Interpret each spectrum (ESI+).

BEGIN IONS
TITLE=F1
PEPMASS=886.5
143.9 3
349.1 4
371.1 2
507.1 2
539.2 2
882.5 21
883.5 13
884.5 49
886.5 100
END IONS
Best ion formula, uncertain: C45H76NO16+. The call may need more than this one scan. Retention 3.0 min.

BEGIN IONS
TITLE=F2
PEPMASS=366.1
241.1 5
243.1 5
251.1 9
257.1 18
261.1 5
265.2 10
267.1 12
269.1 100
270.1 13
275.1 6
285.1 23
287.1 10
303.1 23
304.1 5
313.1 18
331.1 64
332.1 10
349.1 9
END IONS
Best ion formula, uncertain: C17H20NO8+. Confidence 0.63. Retention 3.0 min.

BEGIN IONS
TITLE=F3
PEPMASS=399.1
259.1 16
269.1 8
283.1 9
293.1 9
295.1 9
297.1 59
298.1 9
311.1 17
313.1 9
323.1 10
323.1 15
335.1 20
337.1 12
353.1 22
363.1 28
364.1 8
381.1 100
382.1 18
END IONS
Likely formula C21H18O8 ([M+H]+, ion C21H19O8+). Confidence 0.84. Retention 3.6 min.

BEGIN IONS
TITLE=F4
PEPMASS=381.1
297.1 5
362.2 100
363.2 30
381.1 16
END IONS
Best ion formula, uncertain: C21H17O7+. This ion alone may not settle the call. Retention 3.6 min.

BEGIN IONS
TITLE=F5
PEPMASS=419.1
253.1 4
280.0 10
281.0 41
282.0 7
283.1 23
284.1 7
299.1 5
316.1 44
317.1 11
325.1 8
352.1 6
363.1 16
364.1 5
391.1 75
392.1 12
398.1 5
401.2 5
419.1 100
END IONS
Likely formula C21H16O8 ([M+Na]+, ion C21H16NaO8+). This ion alone may not settle the call. Confidence 0.89. Retention 3.8 min.

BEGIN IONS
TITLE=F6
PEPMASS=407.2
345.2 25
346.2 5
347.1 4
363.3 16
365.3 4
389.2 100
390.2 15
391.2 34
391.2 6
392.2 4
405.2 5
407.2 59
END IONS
Best ion formula, uncertain: C21H36NaO6+. Confidence 0.60. Retention 4.1 min.

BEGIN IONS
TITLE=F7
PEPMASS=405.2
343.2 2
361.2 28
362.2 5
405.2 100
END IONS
Likely formula C21H34O6 ([M+Na]+, ion C21H34NaO6+). Confidence 0.89. Retention 5.5 min.

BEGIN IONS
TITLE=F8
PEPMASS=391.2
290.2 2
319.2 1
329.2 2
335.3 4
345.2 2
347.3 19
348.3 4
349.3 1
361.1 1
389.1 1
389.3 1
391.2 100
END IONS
Best ion formula, uncertain: C21H36NaO5+. Confidence 0.80. Retention 5.7 min.

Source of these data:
Organism: Fungus (unidentified, possibly Aspergillus)
Setting: brine lake
